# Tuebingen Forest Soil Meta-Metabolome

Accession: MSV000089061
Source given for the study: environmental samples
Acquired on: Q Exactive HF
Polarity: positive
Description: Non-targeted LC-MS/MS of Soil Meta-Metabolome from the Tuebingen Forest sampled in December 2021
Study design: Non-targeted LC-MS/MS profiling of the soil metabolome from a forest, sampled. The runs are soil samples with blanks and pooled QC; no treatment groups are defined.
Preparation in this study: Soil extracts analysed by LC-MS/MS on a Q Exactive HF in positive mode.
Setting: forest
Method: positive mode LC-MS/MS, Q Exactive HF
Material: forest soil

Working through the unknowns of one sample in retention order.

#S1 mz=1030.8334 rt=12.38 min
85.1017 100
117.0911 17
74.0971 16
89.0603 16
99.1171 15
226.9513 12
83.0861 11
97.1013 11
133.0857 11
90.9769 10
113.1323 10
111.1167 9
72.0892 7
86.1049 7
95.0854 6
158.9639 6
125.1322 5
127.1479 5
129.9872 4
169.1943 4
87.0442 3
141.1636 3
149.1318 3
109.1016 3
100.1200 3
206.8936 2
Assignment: Fragments with one fitting formula: 117.0911 C6H13O2+, 99.1171 C7H15+, 97.1013 C7H13+, 95.0854 C7H11+, 89.0603 C4H9O2+, 85.1017 C6H13+, 83.0861 C6H11+, 74.0971 C4H12N+.

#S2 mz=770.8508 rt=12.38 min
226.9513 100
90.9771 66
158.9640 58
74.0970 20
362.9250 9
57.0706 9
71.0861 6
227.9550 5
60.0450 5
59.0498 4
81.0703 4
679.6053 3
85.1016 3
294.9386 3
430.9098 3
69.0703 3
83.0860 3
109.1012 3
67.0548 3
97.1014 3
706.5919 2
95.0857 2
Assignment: Fragments with one fitting formula: 74.0970 C4H12N+, 71.0861 C5H11+.

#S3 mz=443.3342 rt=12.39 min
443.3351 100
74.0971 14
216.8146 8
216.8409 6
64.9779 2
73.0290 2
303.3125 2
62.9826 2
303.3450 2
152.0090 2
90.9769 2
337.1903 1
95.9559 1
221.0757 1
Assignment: Tentative composition C23H48NaO6+. A better scan would help confirm this.

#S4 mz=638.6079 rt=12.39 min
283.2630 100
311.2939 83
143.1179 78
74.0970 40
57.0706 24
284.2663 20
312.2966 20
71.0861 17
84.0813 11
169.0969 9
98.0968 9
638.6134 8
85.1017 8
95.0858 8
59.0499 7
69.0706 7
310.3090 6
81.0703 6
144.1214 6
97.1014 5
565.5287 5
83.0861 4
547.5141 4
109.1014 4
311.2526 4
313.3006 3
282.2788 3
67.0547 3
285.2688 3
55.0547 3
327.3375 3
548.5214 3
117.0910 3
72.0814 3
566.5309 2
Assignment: Tentative composition C40H80NO4+.

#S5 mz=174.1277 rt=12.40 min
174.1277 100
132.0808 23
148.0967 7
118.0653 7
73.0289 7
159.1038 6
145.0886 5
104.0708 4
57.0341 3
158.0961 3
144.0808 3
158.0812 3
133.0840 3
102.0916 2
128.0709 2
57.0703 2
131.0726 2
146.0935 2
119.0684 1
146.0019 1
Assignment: Ion C12H16N+, likely [M+H]+ of C12H15N; structure open. A better scan would help confirm this. (p = 0.87).
Peak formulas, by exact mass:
  174.1277: precursor
  159.1038: C11H13N+•
  158.0961: C11H12N+ loss of CH4
  145.0886: C10H11N+•
  144.0808: C10H10N+ loss of C2H6
  132.0808: C9H10N+ loss of C3H6
  118.0653: C8H8N+ loss of C4H8
  57.0703: C4H9+
Ranked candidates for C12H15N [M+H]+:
  2,2,4-Trimethyl-1,2-dihydroquinoline, CC1=CC(C)(C)Nc2ccccc21: 35%
  not listed: 65%

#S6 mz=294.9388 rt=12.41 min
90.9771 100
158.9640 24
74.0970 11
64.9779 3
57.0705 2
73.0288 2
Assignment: Reads as inorganic or metal-containing ion. (p = 0.80)

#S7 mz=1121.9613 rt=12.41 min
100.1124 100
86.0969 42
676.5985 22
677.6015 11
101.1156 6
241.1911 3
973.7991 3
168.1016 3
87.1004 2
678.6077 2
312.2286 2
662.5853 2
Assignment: Fragments with one fitting formula: 100.1124 C6H14N+, 86.0969 C5H12N+.

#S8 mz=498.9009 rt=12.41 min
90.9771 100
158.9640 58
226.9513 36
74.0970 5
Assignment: Probably not a sample metabolite as such: salt cluster ion, C7H3O10F6Na6+. (p = 0.96)

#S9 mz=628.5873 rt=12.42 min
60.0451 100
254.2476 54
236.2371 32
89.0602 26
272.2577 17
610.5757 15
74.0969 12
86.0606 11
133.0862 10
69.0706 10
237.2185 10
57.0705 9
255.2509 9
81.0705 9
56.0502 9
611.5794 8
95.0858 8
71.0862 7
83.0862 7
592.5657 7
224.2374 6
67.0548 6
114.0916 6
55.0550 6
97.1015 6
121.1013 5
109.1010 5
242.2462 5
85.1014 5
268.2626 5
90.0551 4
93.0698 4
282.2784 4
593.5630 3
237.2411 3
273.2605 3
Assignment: Likely the lipid Cer 38:0;O4 (C38H77NO5, [M+H]+). (p = 0.90).
Peak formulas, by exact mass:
  236.2371: C16H30N+
  224.2374: C15H30N+
  121.1013: C9H13+
  114.0916: C6H12NO+
  109.1010: C8H13+
  97.1015: C7H13+
  95.0858: C7H11+
  93.0698: C7H9+
  90.0551: C3H8NO2+
  86.0606: C4H8NO+
  85.1014: C6H13+
  83.0862: C6H11+
  81.0705: C6H9+
  74.0969: C4H12N+
  71.0862: C5H11+
  69.0706: C5H9+
  67.0548: C5H7+
  60.0451: C2H6NO+
  57.0705: C4H9+
  56.0502: C3H6N+
  55.0550: C4H7+

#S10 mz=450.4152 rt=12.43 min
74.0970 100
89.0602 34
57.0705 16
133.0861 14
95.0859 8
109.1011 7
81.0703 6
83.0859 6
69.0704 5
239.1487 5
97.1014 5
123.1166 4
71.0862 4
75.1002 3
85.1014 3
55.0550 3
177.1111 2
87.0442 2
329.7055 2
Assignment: Tentative composition C25H56NO5+. (p = 0.66).
Peak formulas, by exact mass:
  123.1166: C9H15+
  109.1011: C8H13+
  97.1014: C7H13+
  95.0859: C7H11+
  83.0859: C6H11+
  81.0703: C6H9+
  69.0704: C5H9+
  57.0705: C4H9+

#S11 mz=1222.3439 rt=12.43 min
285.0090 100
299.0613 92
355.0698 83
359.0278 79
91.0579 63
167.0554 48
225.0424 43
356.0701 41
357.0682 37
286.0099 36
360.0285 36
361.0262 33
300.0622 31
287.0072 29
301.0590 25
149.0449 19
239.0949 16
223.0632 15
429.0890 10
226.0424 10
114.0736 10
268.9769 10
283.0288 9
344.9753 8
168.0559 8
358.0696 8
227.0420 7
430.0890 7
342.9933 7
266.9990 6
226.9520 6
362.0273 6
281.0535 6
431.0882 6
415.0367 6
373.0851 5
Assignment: Reads as siloxane background ion. (p = 0.95)

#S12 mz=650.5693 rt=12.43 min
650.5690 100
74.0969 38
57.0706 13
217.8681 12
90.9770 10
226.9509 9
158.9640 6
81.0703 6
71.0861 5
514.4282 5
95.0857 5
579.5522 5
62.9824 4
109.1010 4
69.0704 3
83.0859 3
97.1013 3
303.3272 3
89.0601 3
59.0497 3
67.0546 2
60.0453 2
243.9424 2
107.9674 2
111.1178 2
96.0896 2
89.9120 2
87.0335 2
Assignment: Likely the lipid Cer 38:0;O4 (C38H77NO5, [M+Na]+). Another ion of the same compound would help confirm this. (p = 0.84).
Peak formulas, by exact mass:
  650.5690: precursor
  111.1178: C8H15+
  109.1010: C8H13+
  97.1013: C7H13+
  95.0857: C7H11+
  83.0859: C6H11+
  81.0703: C6H9+
  74.0969: C4H12N+
  71.0861: C5H11+
  69.0704: C5H9+
  67.0546: C5H7+
  60.0453: C2H6NO+
  59.0497: C3H7O+
  57.0706: C4H9+

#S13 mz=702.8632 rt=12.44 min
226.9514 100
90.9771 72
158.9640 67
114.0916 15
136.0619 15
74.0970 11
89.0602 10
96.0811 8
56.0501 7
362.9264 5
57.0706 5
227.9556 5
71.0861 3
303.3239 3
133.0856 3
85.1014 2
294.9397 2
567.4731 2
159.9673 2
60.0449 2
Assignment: Fragments with one fitting formula: 136.0619 C5H6N5+, 114.0916 C6H12NO+, 96.0811 C6H10N+, 89.0602 C4H9O2+, 74.0970 C4H12N+, 56.0501 C3H6N+.

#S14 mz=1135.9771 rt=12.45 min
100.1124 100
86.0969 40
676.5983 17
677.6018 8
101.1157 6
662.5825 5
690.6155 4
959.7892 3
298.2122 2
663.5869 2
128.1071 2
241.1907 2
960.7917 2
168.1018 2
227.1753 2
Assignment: Fragments with one fitting formula: 100.1124 C6H14N+, 86.0969 C5H12N+.

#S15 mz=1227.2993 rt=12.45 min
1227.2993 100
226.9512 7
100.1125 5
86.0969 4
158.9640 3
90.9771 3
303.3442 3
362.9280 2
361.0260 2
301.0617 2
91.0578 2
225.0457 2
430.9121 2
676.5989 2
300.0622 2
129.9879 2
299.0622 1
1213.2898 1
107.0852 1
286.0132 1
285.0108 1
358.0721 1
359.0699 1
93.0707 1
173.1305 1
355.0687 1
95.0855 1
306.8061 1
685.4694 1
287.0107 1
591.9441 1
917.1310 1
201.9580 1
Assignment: Fragments with one fitting formula: 100.1125 C6H14N+, 95.0855 C7H11+, 86.0969 C5H12N+.

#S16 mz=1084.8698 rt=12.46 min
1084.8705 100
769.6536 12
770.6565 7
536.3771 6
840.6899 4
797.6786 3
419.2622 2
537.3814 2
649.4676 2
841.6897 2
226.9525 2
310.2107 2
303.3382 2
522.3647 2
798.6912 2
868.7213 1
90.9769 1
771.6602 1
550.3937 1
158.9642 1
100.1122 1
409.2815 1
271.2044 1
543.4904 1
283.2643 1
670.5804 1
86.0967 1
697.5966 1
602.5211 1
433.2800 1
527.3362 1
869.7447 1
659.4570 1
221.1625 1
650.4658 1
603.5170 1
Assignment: Fragments with one fitting formula: 100.1122 C6H14N+, 86.0967 C5H12N+.
